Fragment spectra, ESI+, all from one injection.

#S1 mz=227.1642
+++ (over 30%): 81.0701 [C6H9+], 90.9767, 95.0855 [C7H11+], 105.0699 [C8H9+], 133.1012 [C10H13+ (C3H10O3 lost)], 149.1326 [C11H17+ (C2H6O3 lost)], 163.1482 [C12H19+ (CH2O2 + H2O lost)], 173.1326 [C13H17+ (3 H2O lost)], 191.1431 [C13H19O+ (2 H2O lost)], 209.1536 [C13H21O2+ (H2O lost)]
Annotation?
Likely formula C13H22O3 ([M+H]+, ion C13H23O3+). Confidence 0.87. It comes off at 3.7 min.
Candidates for C13H22O3 [M+H]+, with the chance of each: tridecane-2,7,12-trione, CC(=O)CCCCC(=O)CCCCC(C)=O 21% | not listed 79%

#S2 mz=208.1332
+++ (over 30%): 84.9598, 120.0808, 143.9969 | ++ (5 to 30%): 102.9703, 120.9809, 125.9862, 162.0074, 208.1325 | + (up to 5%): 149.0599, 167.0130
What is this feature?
Best ion formula, uncertain: C12H18NO2+. Much of the strong signal is not assigned to this ion. It comes off at 3.4 min.

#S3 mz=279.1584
+++ (over 30%): 149.0234 [C8H5O3+] | ++ (5 to 30%): 80.9480, 233.0793, 279.1565 [C16H23O4+ (precursor)] | + (up to 5%): 90.9767, 105.0334, 133.0645, 205.0857, 232.0753, 251.0899
Identity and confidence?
[M+H]+ of C16H22O4; a weak lead is Dibutyl phthalate, CCCCOC(=O)c1ccccc1C(=O)OCCCC or something close to it. Class: Benzene and substituted derivatives. Confidence 0.61. It comes off at 3.5 min.
Candidates for C16H22O4 [M+H]+, with the chance of each: Dibutyl phthalate, CCCCOC(=O)c1ccccc1C(=O)OCCCC 61% | Diisobutyl phthalate, CC(C)COC(=O)c1ccccc1C(=O)OCC(C)C 4% | not listed 35%

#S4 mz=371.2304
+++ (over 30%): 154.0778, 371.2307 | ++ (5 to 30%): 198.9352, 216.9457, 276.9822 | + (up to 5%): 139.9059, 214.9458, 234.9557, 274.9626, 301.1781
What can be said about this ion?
Best ion formula, uncertain: C20H32N2NaO3+. Another ion of the same compound would help confirm this. It comes off at 4.2 min.

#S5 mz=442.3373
+++ (over 30%): 117.0910 [C6H13O2+], 175.1331 [C9H19O3+] | ++ (5 to 30%): 99.0805 [C6H11O+], 115.0755 [C6H11O2+], 233.1748 [C12H25O4+], 425.3104 [C21H45O8+ (NH3 lost)] | + (up to 5%): 97.0648, 102.0914, 123.1168, 291.2174
What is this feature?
[M+NH4]+ of C21H44O8, probably PPG (7), CC(O)COC(C)COC(C)COC(C)COC(C)COC(C)COC(C)CO. Class: Organooxygen compounds. Confidence 0.76. It comes off at 3.4 min.
Candidates for C21H44O8 [M+NH4]+, with the chance of each: PPG (7), CC(O)COC(C)COC(C)COC(C)COC(C)COC(C)COC(C)CO 76% | CC(O)COCC(C)OCC(C)OCC(C)OCC(C)OCC(C)OCC(C)O 4% | not listed 20%

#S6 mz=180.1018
+++ (over 30%): 152.0707 [C8H10NO2+ (C2H4 lost)], 180.1019 [C10H14NO2+ (precursor)] | ++ (5 to 30%): 137.0471 [C7H7NO2+•], 165.0785 [C9H11NO2+•] | + (up to 5%): 93.0576, 97.9914, 108.0807, 116.0019, 120.0443 [C7H6NO+ (C3H8O lost)], 134.0603
What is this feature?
Tentatively ethyl 4-(methylamino)benzoate, CCOC(=O)c1ccc(NC)cc1 (C10H13NO2, [M+H]+). Class: Benzene and substituted derivatives. Confidence 0.54. It comes off at 3.6 min.
Candidates for C10H13NO2 [M+H]+, with the chance of each: ethyl 4-(methylamino)benzoate, CCOC(=O)c1ccc(NC)cc1 54% | not listed 46%

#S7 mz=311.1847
+++ (over 30%): 209.1171 [C12H17O3+], 237.1120 [C13H17O4+ (C4H10O lost)] | ++ (5 to 30%): 153.0545 [C8H9O3+], 255.1224 [C13H19O5+ (C4H8 lost)], 293.1742 [C17H25O4+ (H2O lost)], 311.1847 [C17H27O5+ (precursor)] | + (up to 5%): 111.0439 [C6H7O2+], 181.0494 [C9H9O4+], 181.1221, 191.1065 [C12H15O2+]
Identity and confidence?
Best ion formula, uncertain: C17H27O5+. Confidence 0.83. It comes off at 4.2 min.

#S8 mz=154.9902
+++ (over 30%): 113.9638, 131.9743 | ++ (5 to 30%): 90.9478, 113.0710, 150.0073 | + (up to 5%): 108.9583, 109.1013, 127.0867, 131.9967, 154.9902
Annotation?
Likely inorganic or metal-containing ion. Confidence 0.80. It comes off at 3.8 min.

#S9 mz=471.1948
+++ (over 30%): 218.0638 [C12H12NOS+], 321.0904 [C15H17N2O4S+] | ++ (5 to 30%): 368.1684 [C22H26NO2S+], 471.1965 [C25H31N2O5S+ (precursor)] | + (up to 5%): 76.0511, 113.0596, 219.0717, 246.0611, 275.0840, 356.1000
Identity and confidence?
Likely formula C25H30N2O5S ([M+H]+, ion C25H31N2O5S+). Class: Carboxylic acids and derivatives. Confidence 0.84. It comes off at 4.1 min.

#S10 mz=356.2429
+++ (over 30%): 209.1173 [C12H17O3+], 237.1122, 255.1225 [C13H19O5+], 311.1848 [C17H27O5+ (C2H7N lost)] | ++ (5 to 30%): 163.1116 [C11H15O+], 293.1742 [C17H25O4+ (C2H9NO lost)] | + (up to 5%): 102.0913, 116.1071, 153.0546, 202.1078
Which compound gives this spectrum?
Likely formula C19H30O5 ([M+NH4]+, ion C19H34NO5+). Confidence 0.87. It comes off at 4.2 min.

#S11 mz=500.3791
+++ (over 30%): 117.0910 [C6H13O2+], 175.1329 [C9H19O3+] | ++ (5 to 30%): 99.0805 [C6H11O+], 115.0754 [C6H11O2+], 233.1748 [C12H25O4+], 483.3528 [C24H51O9+ (NH3 lost)] | + (up to 5%): 101.0962, 157.1225, 291.2165, 447.3467
What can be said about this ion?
[M+NH4]+ of C24H50O9, probably PPG (8), CC(O)COC(C)COC(C)COC(C)COC(C)COC(C)COC(C)COC(C)CO. Class: Organooxygen compounds. Confidence 0.77. It comes off at 3.7 min.
Candidates for C24H50O9 [M+NH4]+, with the chance of each: PPG (8), CC(O)COC(C)COC(C)COC(C)COC(C)COC(C)COC(C)COC(C)CO 77% | OCCCOCCCOCCCOCCCOCCCOCCCOCCCOCCCO 5% | CC(O)COC(C)COC(C)COC(C)COCC(C)OCC(C)OCC(C)OCC(C)O 4% | not listed 14%

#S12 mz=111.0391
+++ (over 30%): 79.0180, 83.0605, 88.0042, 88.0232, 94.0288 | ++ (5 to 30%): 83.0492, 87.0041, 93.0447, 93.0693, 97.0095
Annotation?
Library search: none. No confident formula. It comes off at 3.4 min.

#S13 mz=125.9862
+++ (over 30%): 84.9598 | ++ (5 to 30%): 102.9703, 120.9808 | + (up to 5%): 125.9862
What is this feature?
Likely calcium adduct ion: CaC3H4NO2+. Confidence 0.65. It comes off at 4.1 min.

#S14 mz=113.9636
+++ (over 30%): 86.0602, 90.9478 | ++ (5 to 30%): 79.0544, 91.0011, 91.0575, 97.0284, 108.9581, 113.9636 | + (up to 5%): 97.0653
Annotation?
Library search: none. No confident formula. It comes off at 4.1 min.

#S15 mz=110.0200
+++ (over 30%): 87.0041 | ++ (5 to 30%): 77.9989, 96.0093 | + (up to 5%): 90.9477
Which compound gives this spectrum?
Likely magnesium adduct ion: MgC2H4N3O+. Confidence 0.92. It comes off at 3.9 min.

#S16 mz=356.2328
+++ (over 30%): 356.2312 [C21H30N3O2+ (precursor)] | ++ (5 to 30%): 84.0807 [C5H10N+], 102.0914 [C5H12NO+], 116.1070 [C6H14NO+], 123.1167 [C9H15+], 145.0490, 163.1115 [C11H15O+], 191.0813 [C10H11N2O2+], 202.1075, 259.1439 [C15H19N2O2+ (C6H11N lost)]
Best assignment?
Best ion formula, uncertain: C21H30N3O2+. Confidence 0.75. It comes off at 3.9 min.

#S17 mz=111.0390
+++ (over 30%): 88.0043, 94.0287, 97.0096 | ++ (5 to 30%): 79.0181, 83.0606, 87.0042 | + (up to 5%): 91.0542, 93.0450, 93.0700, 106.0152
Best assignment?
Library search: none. No confident formula. It comes off at 4.0 min.

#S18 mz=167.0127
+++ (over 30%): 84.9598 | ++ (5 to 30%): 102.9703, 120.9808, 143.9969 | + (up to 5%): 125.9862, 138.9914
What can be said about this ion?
Likely inorganic or metal-containing ion. Confidence 0.80. It comes off at 3.5 min.

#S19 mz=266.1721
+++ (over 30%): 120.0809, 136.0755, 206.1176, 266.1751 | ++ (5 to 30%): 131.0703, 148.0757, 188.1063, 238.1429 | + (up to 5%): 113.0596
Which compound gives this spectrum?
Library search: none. No confident formula. Low-mass fragments fit 131.0703 C6H11O3+. It comes off at 3.4 min.

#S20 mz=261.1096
+++ (over 30%): 261.1093 [C13H18NaO4+ (precursor)] | ++ (5 to 30%): 81.0702 [C6H9+], 144.0448 | + (up to 5%): 80.0664, 95.0853 [C7H11+], 119.0856 [C9H11+]
Identity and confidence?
Best ion formula, uncertain: C13H18NaO4+. Confidence 0.53. It comes off at 3.5 min.
Candidates for C13H18O4 [M+Na]+, with the chance of each: 3-acetyloxyadamantane-1-carboxylic acid, CC(=O)OC12CC3CC(C1)CC(C(=O)O)(C3)C2 26% | not listed 74%

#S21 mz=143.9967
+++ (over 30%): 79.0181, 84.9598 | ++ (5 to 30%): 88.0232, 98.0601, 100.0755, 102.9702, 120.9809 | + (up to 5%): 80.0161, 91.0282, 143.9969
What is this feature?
Likely calcium adduct ion: CaC3H6NO3+. Confidence 0.58. It comes off at 3.7 min.

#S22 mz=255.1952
+++ (over 30%): 191.1793 [C14H23+ (CH2O2 + H2O lost)], 209.1172, 237.1120, 237.1848 [C15H25O2+ (H2O lost)] | ++ (5 to 30%): 95.0855 [C7H11+], 107.0854 [C8H11+], 109.1012 [C8H13+], 121.1012 [C9H13+], 153.0547, 219.1744 [C15H23O+ (2 H2O lost)]
What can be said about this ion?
The ion is C15H27O3+. Confidence 1.00. It comes off at 4.2 min.

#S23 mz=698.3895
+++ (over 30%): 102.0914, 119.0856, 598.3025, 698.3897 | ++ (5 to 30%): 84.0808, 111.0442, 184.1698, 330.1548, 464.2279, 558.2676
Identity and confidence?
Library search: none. Candidate ion formulas, none certain: C39H56NO10+ 0.53. Under C39H56NO10+: fragment formulas: 598.3025 C33H44NO9+, 558.2676 C30H40NO9+, 464.2279 C24H34NO8+, 330.1548 C15H24NO7+, 184.1698 C11H22NO+, 119.0856 C9H11+, 111.0442 C6H7O2+, 102.0914 C5H12NO+, 84.0808 C5H10N+. It comes off at 4.1 min.

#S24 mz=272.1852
+++ (over 30%): 139.0754 [C8H11O2+], 195.1380 [C12H19O2+ (C2H7NO2 lost)], 241.1435 [C13H21O4+ (CH5N lost)], 254.2478 | ++ (5 to 30%): 100.0758, 104.0705, 111.0804 [C7H11O+], 223.1330 [C13H19O3+ (CH7NO lost)], 255.1589 [C14H23O4+ (NH3 lost)] | + (up to 5%): 86.0601
Which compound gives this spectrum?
Likely formula C14H22O4 ([M+NH4]+, ion C14H26NO4+). Confidence 0.97. It comes off at 4.1 min.

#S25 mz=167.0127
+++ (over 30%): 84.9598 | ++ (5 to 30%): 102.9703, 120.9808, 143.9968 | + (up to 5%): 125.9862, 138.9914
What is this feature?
Likely inorganic or metal-containing ion. Confidence 0.80. It comes off at 4.2 min.

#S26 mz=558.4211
+++ (over 30%): 117.0910 [C6H13O2+], 175.1329 [C9H19O3+] | ++ (5 to 30%): 99.0805 [C6H11O+], 101.0962 [C6H13O+], 115.0754 [C6H11O2+], 233.1748 [C12H25O4+], 447.3470 | + (up to 5%): 157.1224, 291.2163 [C15H31O5+], 541.3944
Which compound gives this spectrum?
Tentatively PPG (9), CC(O)COC(C)COC(C)COC(C)COC(C)COC(C)COC(C)COC(C)COC(C)CO (C27H56O10, [M+NH4]+). Class: Organooxygen compounds. Confidence 0.67. It comes off at 4.0 min.
Candidates for C27H56O10 [M+NH4]+, with the chance of each: PPG (9), CC(O)COC(C)COC(C)COC(C)COC(C)COC(C)COC(C)COC(C)COC(C)CO 67% | not listed 33%

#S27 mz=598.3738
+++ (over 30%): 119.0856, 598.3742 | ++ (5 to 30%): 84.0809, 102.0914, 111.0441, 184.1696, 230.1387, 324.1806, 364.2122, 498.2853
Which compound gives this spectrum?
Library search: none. Candidate ion formulas, none certain: C35H52NO7+ 0.71. Under C35H52NO7+: fragments: 498.2853 C29H40NO6+, 364.2122 C20H30NO5+, 324.1806 C17H26NO5+, 230.1387 C11H20NO4+, 184.1696 C11H22NO+, 119.0856 C9H11+, 111.0441 C6H7O2+, 102.0914 C5H12NO+, 84.0809 C5H10N+. It comes off at 4.1 min.

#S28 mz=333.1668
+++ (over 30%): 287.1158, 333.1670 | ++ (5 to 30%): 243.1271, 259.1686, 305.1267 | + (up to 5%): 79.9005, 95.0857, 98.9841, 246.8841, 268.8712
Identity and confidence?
Best ion formula, uncertain: C17H26NaO5+. A better scan would help confirm this. It comes off at 4.2 min.

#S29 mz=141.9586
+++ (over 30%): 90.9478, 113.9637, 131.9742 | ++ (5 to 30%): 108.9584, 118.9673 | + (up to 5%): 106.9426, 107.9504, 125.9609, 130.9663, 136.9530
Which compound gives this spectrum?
Likely inorganic or metal-containing ion. Confidence 0.80. It comes off at 4.1 min.

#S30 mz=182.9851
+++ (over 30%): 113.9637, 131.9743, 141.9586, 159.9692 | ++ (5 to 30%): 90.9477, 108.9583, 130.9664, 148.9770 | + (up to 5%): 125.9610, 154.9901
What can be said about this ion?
Likely iron adduct ion: FeC5H7N2O2+. Confidence 0.91. It comes off at 4.1 min.

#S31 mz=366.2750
+++ (over 30%): 89.0710 [C3H9N2O+], 181.0971 [C9H13N2O2+], 237.1236 [C12H17N2O3+] | ++ (5 to 30%): 149.0595 [C9H9O2+], 219.1743 [C15H23O+], 237.1592 [C13H21N2O2+], 269.0110, 273.0050, 287.0206, 293.1856 [C16H25N2O3+ (C4H11N lost)]
Annotation?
[M+NH4]+ of C20H32N2O3, probably CCC(=O)NNC(=O)CCc1cc(C(C)(C)C)c(O)c(C(C)(C)C)c1. Confidence 0.74. It comes off at 4.2 min.
Candidates for C20H32N2O3 [M+NH4]+, with the chance of each: CCC(=O)NNC(=O)CCc1cc(C(C)(C)C)c(O)c(C(C)(C)C)c1 74% | not listed 26%

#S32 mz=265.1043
+++ (over 30%): 265.1044 [C12H18NaO5+ (precursor)] | ++ (5 to 30%): 133.0648 [C9H9O+] | + (up to 5%): 81.0701 [C6H9+], 95.0854 [C7H11+], 97.0647 [C6H9O+], 105.0698 [C8H9+], 109.1011 [C8H13+], 115.0753 [C6H11O2+], 123.0801 [C8H11O+], 247.1689
What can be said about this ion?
Best ion formula, uncertain: C12H18NaO5+. Another ion of the same compound would help confirm this. Confidence 0.80. It comes off at 3.9 min.

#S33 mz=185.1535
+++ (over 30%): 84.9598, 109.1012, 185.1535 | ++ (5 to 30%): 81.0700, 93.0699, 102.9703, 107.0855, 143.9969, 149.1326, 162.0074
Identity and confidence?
Likely formula C11H20O2 ([M+H]+, ion C11H21O2+). It comes off at 3.5 min.

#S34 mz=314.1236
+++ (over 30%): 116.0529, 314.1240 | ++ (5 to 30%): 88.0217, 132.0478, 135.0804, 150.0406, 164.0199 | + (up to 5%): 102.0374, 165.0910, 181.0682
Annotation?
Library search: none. Candidate ion formulas, none certain: C15H24NO2S2+ 0.76. Top candidate: [M+H]+ of C15H23NO2S2. Under C15H24NO2S2+: peaks explained: 165.0910 C10H13O2+, 164.0199 C5H10NOS2+, 150.0406 C5H12NS2+, 135.0804 C9H11O+, 132.0478 C5H10NOS+, 116.0529 C5H10NS+, 88.0217 C3H6NS+. It comes off at 4.1 min.

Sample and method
Species: Homo sapiens
Acquired on: Q Exactive
Run details: extract: methanol-water (1:1); material: tooth powder; method: C18 reverse phase, ESI positive, Q Exactive; clinical group: no disease reported
Title: phase2 1000 teeth
